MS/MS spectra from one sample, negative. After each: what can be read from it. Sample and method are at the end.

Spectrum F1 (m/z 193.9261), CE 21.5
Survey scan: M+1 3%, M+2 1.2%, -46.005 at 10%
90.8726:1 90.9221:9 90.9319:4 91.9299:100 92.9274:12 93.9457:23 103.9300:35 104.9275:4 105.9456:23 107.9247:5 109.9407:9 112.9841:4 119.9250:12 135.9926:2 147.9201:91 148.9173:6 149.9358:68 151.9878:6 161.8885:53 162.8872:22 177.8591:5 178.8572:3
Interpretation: Reads as inorganic or metal-containing ion. Estimated probability 0.80. Elutes at 1616 s.

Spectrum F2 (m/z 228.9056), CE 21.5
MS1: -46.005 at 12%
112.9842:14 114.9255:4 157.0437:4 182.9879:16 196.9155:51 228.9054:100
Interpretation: Reads as inorganic or metal-containing ion. Estimated probability 0.80. Elutes at 1613 s.

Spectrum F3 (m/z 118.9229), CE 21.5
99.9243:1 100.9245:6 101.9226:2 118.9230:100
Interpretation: Reads as inorganic or metal-containing ion. Estimated probability 0.80. Elutes at 1607 s.

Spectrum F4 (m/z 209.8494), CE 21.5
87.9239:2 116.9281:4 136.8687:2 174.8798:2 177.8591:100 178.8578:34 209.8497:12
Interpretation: Reads as inorganic or metal-containing ion. Estimated probability 0.80. Elutes at 1607 s.

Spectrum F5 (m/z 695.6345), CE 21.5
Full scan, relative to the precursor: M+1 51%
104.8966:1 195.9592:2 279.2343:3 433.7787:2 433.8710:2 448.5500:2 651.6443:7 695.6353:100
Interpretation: Reads as inorganic or metal-containing ion. Estimated probability 0.65. Elutes at 1609 s.

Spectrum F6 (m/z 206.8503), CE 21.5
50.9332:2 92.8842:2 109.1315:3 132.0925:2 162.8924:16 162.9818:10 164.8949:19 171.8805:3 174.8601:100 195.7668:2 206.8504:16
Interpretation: Reads as inorganic or metal-containing ion. Estimated probability 0.80. The spectrum may be mixed. Elutes at 1608 s.

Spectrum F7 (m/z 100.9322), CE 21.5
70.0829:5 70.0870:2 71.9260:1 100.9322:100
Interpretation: Reads as inorganic or metal-containing ion. A better scan would help confirm this. Estimated probability 0.78. Elutes at 1606 s.

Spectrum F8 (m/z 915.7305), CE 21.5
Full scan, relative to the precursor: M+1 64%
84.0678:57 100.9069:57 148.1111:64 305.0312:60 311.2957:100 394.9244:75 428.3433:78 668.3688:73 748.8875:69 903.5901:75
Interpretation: Best ion formula, uncertain: C56H99O9-. A better scan would help confirm this. Much of the strong signal is not assigned to this ion. Elutes at 1612 s.

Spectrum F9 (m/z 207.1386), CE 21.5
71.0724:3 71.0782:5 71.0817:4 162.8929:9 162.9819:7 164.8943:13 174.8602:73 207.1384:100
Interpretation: Reads as inorganic or metal-containing ion. Estimated probability 0.80. The spectrum may be mixed. Elutes at 1607 s.

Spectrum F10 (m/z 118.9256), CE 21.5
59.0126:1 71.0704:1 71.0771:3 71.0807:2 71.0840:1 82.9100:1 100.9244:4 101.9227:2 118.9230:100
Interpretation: Reads as inorganic or metal-containing ion. Estimated probability 0.80. The spectrum may be mixed. Elutes at 1616 s.

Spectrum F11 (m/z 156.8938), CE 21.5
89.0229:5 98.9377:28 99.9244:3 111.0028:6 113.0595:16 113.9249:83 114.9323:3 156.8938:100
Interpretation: Reads as inorganic or metal-containing ion. Estimated probability 0.80. The spectrum may be mixed. Elutes at 1604 s.

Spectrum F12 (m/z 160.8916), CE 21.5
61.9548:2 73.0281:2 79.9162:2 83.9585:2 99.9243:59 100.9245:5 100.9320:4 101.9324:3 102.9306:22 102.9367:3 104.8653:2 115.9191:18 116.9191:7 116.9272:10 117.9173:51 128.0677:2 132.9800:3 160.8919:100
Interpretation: Reads as inorganic or metal-containing ion. Estimated probability 0.80. The spectrum may be mixed. Elutes at 1602 s.

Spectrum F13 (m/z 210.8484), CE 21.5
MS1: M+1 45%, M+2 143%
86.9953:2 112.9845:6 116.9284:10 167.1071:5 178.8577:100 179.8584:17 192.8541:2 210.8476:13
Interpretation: Reads as inorganic or metal-containing ion. Estimated probability 0.80. Elutes at 1607 s.

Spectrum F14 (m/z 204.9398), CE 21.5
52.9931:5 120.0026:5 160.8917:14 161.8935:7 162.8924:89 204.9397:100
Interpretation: Reads as inorganic or metal-containing ion. A better scan would help confirm this. Estimated probability 0.78. Elutes at 1612 s.

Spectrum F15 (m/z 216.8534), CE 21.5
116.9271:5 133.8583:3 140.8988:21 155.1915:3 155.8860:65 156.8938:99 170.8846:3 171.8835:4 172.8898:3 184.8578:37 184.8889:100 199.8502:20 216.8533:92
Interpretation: Reads as inorganic or metal-containing ion. Estimated probability 0.80. The spectrum may be mixed. Elutes at 1615 s.

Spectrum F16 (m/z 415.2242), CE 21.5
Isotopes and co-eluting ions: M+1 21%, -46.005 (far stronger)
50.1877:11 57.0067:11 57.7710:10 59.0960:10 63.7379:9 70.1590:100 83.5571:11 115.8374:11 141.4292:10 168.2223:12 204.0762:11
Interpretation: Best ion formula, uncertain: C23H31N2O5-. This ion alone may not settle the call. Much of the strong signal is not assigned to this ion. Elutes at 1605 s.

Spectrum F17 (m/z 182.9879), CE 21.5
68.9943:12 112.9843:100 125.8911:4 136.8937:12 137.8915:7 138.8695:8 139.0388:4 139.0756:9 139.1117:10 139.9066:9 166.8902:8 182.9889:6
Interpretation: Reads as inorganic or metal-containing ion. Estimated probability 0.80. The spectrum may be mixed. Elutes at 1604 s.

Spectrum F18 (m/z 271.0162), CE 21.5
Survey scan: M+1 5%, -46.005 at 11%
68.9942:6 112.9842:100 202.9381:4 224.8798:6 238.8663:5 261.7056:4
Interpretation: Reads as inorganic or metal-containing ion. Estimated probability 0.80. Elutes at 1610 s.

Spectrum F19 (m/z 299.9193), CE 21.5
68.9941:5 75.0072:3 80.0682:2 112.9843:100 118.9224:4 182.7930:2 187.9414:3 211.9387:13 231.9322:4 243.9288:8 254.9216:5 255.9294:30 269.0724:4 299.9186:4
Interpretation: Reads as inorganic or metal-containing ion. Estimated probability 0.80. Elutes at 1607 s.

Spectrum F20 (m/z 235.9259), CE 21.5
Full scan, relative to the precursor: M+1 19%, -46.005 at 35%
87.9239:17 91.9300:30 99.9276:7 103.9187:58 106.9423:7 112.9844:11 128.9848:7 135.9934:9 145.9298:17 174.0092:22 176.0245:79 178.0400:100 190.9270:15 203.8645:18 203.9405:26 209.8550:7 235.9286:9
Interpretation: Reads as inorganic or metal-containing ion. A better scan would help confirm this. Estimated probability 0.78. Elutes at 1607 s.

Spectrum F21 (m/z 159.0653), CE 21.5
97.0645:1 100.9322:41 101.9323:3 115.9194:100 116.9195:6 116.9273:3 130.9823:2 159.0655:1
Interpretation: Reads as inorganic or metal-containing ion. Estimated probability 0.80. The spectrum may be mixed. Elutes at 1615 s.

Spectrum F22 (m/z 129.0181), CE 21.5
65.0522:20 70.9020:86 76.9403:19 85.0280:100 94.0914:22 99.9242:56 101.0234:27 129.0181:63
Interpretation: Reads as inorganic or metal-containing ion. A better scan would help confirm this. Estimated probability 0.78. The spectrum may be mixed. Elutes at 1602 s.

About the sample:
Species: Solanum lycopersicum
Instrument: Thermo Q Exactive Plus Orbitrap
Preparation in this study: Roots ground in liquid nitrogen, extracted with isopropanol/chloroform/water plus EquiSPLASH standard; C30 reversed-phase UHPLC, Q Exactive Plus, data-dependent MS/MS, positive and negative mode.
Extract: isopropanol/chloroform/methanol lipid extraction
Material: roots
Method: C30 reversed phase, negative mode
Strain: Moneymaker
Treatment: hypoxia (48 h waterlogging)
Study: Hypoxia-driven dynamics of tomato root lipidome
